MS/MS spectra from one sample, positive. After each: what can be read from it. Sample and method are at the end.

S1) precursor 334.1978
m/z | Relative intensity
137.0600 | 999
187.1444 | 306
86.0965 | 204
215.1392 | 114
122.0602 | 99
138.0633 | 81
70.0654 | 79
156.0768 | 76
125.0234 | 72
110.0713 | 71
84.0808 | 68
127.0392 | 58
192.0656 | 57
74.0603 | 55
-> Low-mass fragments fit 156.0768 C6H10N3O2+, 137.0600 C8H9O2+, 125.0234 C6H5O3+, 122.0602 C7H8NO+, 110.0713 C5H8N3+, 86.0965 C5H12N+, 84.0808 C5H10N+, 70.0654 C4H8N+. Possible markers: 86.0965 (leucine or isoleucine immonium). RT 0.6 min.

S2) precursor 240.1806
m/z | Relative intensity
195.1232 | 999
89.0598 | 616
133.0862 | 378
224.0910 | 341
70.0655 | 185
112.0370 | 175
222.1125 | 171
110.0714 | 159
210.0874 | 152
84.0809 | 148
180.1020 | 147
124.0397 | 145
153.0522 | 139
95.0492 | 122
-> Precursor loses C2H7N to 195.1232. [M+NH4]+ of C10H22O5; best candidate, uncertain: 3,6,9,12-Tetraoxatetradecan-1-ol, CCOCCOCCOCCOCCO. Likely class: Organooxygen compounds. A better scan would help confirm this. Estimated probability 0.55. RT 0.6 min.
Ranked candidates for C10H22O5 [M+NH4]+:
3,6,9,12-Tetraoxatetradecan-1-ol, CCOCCOCCOCCOCCO (55%)
other (45%)

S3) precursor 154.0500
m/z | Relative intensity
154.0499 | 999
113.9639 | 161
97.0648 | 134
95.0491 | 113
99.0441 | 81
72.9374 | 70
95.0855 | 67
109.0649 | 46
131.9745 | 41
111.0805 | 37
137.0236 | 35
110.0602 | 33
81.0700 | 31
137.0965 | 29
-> Precursor loses NH3 to 137.0236, CO2 to 110.0602. Fragments: 137.0236 C7H5O3+, 110.0602 C6H8NO+, 99.0441 C5H7O2+, 95.0491 C6H7O+. Best ion formula, uncertain: C7H8NO3+. RT 0.6 min.

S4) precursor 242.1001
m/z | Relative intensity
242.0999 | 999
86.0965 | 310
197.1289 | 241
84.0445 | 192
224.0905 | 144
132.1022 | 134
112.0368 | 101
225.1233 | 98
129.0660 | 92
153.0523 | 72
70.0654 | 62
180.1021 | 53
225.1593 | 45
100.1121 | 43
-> Precursor loses H2O to 224.0905. Fragments: 224.0905 C9H15NNaO4+, 132.1022 C6H14NO2+, 86.0965 C5H12N+, 84.0445 C4H6NO+. [M+Na]+ of C9H17NO5; best candidate, uncertain: pantothenic acid, CC(C)(CO)C(O)C(=O)NCCC(=O)O. Estimated probability 0.58. RT 0.6 min.
Ranked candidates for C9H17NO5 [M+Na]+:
pantothenic acid, CC(C)(CO)C(O)C(=O)NCCC(=O)O (58%)
other (42%)

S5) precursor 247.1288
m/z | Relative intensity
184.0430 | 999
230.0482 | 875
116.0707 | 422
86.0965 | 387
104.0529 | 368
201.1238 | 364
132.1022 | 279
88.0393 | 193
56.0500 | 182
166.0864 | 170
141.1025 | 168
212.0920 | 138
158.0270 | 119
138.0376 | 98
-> Precursor loses H2O + NH3 to 212.0920, CH2O2 to 201.1238. Likely formula C10H18N2O5 ([M+H]+, ion C10H19N2O5+). Some main peaks are unassigned, so the spectrum may be mixed. RT 0.6 min.

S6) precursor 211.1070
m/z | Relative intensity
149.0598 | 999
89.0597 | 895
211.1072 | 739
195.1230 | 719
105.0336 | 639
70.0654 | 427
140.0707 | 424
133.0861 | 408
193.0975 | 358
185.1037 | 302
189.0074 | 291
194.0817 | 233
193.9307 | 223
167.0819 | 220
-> Precursor loses NH3 to 194.0817, H2O to 193.0975. Peaks explained: 149.0598 C9H9O2+, 89.0597 C4H9O2+. Likely formula C10H14N2O3 ([M+H]+, ion C10H15N2O3+). Estimated probability 0.79. RT 0.6 min.

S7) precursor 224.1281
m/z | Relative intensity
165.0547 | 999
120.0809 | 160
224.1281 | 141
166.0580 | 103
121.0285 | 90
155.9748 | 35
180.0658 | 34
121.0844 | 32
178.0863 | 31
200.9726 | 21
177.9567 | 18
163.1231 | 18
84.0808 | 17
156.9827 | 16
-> Precursor loses C3H9N to 165.0547. Likely formula C12H18NO3 ([M]+, ion C12H18NO3+). Estimated probability 0.76. RT 0.6 min.
Ranked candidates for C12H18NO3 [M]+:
4-Hydroxybenzoylcholine, C[N+](C)(C)CCOC(=O)c1ccc(O)cc1 (31%)
other (69%)

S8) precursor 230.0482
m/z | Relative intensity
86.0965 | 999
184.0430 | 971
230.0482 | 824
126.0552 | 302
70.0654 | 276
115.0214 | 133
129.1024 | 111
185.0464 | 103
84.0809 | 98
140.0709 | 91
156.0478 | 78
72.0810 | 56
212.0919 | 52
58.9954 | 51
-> Precursor loses CH2O2 to 184.0430. Fragment formulas: 184.0430 C8H10NO2S+, 140.0709 C7H10NO2+, 126.0552 C6H8NO2+, 115.0214 C5H7OS+, 84.0809 C5H10N+, 70.0654 C4H8N+. The ion is C9H12NO4S+. Likely class: Carboxylic acids and derivatives. Estimated probability 0.99. RT 0.6 min.

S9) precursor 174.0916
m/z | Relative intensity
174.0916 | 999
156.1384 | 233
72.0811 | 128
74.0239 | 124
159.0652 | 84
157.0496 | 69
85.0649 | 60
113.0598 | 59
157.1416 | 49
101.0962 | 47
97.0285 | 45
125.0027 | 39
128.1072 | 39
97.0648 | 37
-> Best ion formula, uncertain: C11H12NO+. A better scan would help confirm this. RT 0.6 min.

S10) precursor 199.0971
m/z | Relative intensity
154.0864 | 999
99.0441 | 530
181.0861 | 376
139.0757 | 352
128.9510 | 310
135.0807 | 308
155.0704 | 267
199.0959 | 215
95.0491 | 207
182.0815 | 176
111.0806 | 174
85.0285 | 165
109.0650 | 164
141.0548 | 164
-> Precursor loses H2O to 181.0861, C2H4O2 to 139.0757, CH2O2 + H2O to 135.0807. Fragments: 181.0861 C10H13O3+, 155.0704 C8H11O3+, 139.0757 C8H11O2+, 135.0807 C9H11O+, 99.0441 C5H7O2+, 95.0491 C6H7O+. The ion is C10H15O4+. Estimated probability 0.93. RT 0.7 min.

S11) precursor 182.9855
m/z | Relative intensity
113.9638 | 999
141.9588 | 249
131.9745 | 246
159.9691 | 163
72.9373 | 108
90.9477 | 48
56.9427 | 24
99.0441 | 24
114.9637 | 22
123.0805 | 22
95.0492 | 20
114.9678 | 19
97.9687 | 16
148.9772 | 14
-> Reads as inorganic or metal-containing ion. Estimated probability 0.80. RT 0.7 min.

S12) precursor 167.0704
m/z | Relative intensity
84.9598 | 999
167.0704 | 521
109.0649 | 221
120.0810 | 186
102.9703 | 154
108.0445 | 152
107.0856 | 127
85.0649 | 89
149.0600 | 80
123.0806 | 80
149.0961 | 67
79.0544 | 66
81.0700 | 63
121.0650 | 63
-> Low-mass fragments fit 123.0806 C8H11O+, 121.0650 C8H9O+, 109.0649 C7H9O+, 108.0445 C6H6NO+, 107.0856 C8H11+, 85.0649 C5H9O+, 81.0700 C6H9+, 79.0544 C6H7+. RT 0.7 min.

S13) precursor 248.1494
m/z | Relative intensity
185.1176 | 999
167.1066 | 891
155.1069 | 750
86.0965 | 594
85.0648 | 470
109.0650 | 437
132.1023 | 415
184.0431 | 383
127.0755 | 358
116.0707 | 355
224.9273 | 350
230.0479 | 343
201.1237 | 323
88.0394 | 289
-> Precursor loses C6H10O5 to 86.0965. Fragments: 185.1176 C10H17O3+, 167.1066 C10H15O2+, 155.1069 C9H15O2+, 85.0648 C5H9O+. Best ion formula, uncertain: C11H22NO5+. Estimated probability 0.81. RT 0.7 min.

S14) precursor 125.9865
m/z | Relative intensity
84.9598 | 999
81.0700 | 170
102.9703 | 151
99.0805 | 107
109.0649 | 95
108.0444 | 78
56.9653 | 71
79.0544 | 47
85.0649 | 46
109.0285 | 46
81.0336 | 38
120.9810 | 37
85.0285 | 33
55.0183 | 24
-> Likely calcium adduct ion: CaC3H4NO2+. Estimated probability 0.65. RT 0.7 min.

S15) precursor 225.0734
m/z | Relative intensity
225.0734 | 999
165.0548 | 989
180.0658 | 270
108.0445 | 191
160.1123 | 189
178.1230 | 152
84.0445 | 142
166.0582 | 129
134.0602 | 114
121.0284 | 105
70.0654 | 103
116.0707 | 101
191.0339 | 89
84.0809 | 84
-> Low-mass fragments fit 116.0707 C5H10NO2+, 108.0445 C6H6NO+, 84.0445 C4H6NO+, 70.0654 C4H8N+. RT 0.7 min.

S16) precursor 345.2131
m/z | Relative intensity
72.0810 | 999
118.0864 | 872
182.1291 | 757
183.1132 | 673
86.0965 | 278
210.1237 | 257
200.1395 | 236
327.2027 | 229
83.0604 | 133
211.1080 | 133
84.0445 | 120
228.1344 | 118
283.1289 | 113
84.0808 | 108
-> Precursor loses H2O to 327.2027. Tentatively Gln-Val-Val, CC(C)C(NC(=O)C(NC(=O)C(N)CCC(N)=O)C(C)C)C(=O)O or a related isomer (C15H28N4O5, [M+H]+). Estimated probability 0.51. RT 0.8 min.
Ranked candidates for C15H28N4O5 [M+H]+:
Gln-Val-Val, CC(C)C(NC(=O)C(NC(=O)C(N)CCC(N)=O)C(C)C)C(=O)O (39%)
other (61%)

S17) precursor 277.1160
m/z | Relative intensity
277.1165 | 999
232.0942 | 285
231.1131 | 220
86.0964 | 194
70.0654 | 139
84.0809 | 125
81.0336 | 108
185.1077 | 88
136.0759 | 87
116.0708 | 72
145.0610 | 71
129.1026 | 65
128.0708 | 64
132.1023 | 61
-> Precursor loses CH3NO to 232.0942. [M+Na]+ of C12H18N2O4; best candidate, uncertain: pyrraline, NC(CCCCn1c(C=O)ccc1CO)C(=O)O. Another ion of the same compound would help confirm this. Estimated probability 0.70. RT 0.8 min.

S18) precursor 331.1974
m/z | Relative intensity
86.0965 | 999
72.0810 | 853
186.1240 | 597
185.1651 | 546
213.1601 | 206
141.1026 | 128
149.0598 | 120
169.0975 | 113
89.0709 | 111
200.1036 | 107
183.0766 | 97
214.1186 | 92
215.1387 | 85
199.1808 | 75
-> Peaks explained: 186.1240 C8H16N3O2+, 86.0965 C5H12N+, 72.0810 C4H10N+. Tentatively Asn-Val-Val, CC(C)C(NC(=O)C(NC(=O)C(N)CC(N)=O)C(C)C)C(=O)O or a related isomer (C14H26N4O5, [M+H]+). Likely class: Polypeptides. Estimated probability 0.52. RT 0.8 min.
Ranked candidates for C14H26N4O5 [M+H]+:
Asn-Val-Val, CC(C)C(NC(=O)C(NC(=O)C(N)CC(N)=O)C(C)C)C(=O)O (37%)
other (63%)

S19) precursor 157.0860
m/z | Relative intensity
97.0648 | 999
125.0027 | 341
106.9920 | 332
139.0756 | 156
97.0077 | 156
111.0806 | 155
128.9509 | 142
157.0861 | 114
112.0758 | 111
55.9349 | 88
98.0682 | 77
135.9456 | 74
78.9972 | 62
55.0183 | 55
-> Precursor loses H2O to 139.0756, CH2O2 to 111.0806, C2H4O2 to 97.0648. Fragment formulas: 139.0756 C8H11O2+, 111.0806 C7H11O+, 97.0648 C6H9O+, 55.0183 C3H3O+. Likely formula C8H12O3 ([M+H]+, ion C8H13O3+). Estimated probability 0.82. RT 0.8 min.

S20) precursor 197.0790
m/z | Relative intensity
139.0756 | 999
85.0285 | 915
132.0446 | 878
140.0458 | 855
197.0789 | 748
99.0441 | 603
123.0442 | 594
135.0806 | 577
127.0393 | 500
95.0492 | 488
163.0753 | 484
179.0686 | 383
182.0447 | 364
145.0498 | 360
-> The ion at 99.0441 would be the monomer if this is a proton-bound dimer. Precursor loses H2O to 179.0686. Low-mass fragments fit 145.0498 C6H9O4+, 140.0458 C5H6N3O2+, 127.0393 C6H7O3+, 123.0442 C7H7O2+, 99.0441 C5H7O2+, 95.0492 C6H7O+, 85.0285 C4H5O2+. RT 0.8 min.

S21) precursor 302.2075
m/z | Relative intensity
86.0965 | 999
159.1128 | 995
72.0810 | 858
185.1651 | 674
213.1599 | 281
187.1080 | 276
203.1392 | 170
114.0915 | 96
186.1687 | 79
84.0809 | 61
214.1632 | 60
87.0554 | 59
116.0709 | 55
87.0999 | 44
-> Main product ions: 213.1599 C11H21N2O2+, 187.1080 C8H15N2O3+, 185.1651 C10H21N2O+, 159.1128 C7H15N2O2+, 86.0965 C5H12N+, 72.0810 C4H10N+. Tentatively Val-Ala-Ile, CCC(C)C(NC(=O)C(C)NC(=O)C(N)C(C)C)C(=O)O or a related isomer (C14H27N3O4, [M+H]+). Likely class: Polypeptides. Estimated probability 0.51. RT 0.8 min.

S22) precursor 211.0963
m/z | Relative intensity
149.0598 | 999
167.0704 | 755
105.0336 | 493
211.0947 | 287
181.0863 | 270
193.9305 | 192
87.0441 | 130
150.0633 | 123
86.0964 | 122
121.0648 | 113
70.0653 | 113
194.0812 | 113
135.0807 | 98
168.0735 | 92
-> Precursor loses CH2O to 181.0863. Low-mass fragments fit 167.0704 C9H11O3+, 135.0807 C9H11O+, 121.0648 C8H9O+, 87.0441 C4H7O2+, 70.0653 C4H8N+. RT 0.8 min.

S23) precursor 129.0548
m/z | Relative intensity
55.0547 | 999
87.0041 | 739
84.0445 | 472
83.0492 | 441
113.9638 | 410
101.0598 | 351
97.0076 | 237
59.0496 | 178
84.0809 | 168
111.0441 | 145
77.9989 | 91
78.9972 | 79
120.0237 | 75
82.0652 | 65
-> Precursor loses H2O to 111.0441, CO to 101.0598, CH2O2 to 83.0492, C2H2O3 to 55.0547. Low-mass fragments fit 111.0441 C6H7O2+, 101.0598 C5H9O2+, 84.0445 C4H6NO+, 83.0492 C5H7O+, 59.0496 C3H7O+, 55.0547 C4H7+. Possible markers: 84.0445 (glutamate or glutamine fragment). RT 0.8 min.

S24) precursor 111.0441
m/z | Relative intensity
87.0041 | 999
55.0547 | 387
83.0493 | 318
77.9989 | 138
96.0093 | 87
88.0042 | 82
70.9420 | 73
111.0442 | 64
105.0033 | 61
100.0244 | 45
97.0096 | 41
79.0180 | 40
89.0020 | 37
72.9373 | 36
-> Precursor loses CO to 83.0493. Likely formula C6H6O2 ([M+H]+, ion C6H7O2+). Some main peaks are unassigned, so the spectrum may be mixed. RT 0.8 min.

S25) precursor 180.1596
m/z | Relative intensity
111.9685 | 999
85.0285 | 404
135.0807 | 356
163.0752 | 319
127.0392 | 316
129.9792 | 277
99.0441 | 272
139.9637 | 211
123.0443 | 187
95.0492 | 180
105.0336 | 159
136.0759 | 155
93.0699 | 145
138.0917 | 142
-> Reads as inorganic or metal-containing ion. A better scan would help confirm this. Estimated probability 0.78. RT 0.8 min.

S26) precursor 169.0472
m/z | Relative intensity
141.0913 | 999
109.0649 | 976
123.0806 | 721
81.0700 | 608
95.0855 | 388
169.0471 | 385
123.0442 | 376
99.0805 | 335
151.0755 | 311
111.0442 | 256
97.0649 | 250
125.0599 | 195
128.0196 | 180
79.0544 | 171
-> Likely formula C6H10O4 ([M+Na]+, ion C6H10NaO4+). Some main peaks are unassigned, so the spectrum may be mixed. RT 0.8 min.

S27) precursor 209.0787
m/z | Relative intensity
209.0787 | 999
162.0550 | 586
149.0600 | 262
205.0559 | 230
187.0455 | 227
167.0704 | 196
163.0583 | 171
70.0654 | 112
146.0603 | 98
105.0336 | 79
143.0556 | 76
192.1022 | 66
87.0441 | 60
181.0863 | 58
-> Low-mass fragments fit 167.0704 C9H11O3+, 87.0441 C4H7O2+, 70.0654 C4H8N+. Possible markers: 70.0654 (proline immonium). RT 0.9 min.

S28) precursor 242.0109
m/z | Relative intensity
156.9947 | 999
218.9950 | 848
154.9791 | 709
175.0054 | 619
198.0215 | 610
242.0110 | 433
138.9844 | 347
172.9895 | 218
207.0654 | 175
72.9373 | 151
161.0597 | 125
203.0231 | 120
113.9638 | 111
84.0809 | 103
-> Likely iron adduct ion: FeC8H12NO4+. Estimated probability 0.77. RT 0.9 min.

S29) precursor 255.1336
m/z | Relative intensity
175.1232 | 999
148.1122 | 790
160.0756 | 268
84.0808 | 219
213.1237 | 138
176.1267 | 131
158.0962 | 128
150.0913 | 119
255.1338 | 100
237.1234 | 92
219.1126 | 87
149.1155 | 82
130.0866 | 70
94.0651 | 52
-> Precursor loses C2H2O to 213.1237. Fragment formulas: 175.1232 C11H15N2+, 160.0756 C10H10NO+, 148.1122 C10H14N+. Tentatively pyrraline, NC(CCCCn1c(C=O)ccc1CO)C(=O)O or a related isomer (C12H18N2O4, [M+H]+). Likely class: Carboxylic acids and derivatives. Estimated probability 0.58. RT 0.9 min.
Ranked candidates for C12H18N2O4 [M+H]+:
pyrraline, NC(CCCCn1c(C=O)ccc1CO)C(=O)O (32%)
CCCCC(N)(C(=O)O)n1c(C=O)ccc1CO (12%)
other (56%)

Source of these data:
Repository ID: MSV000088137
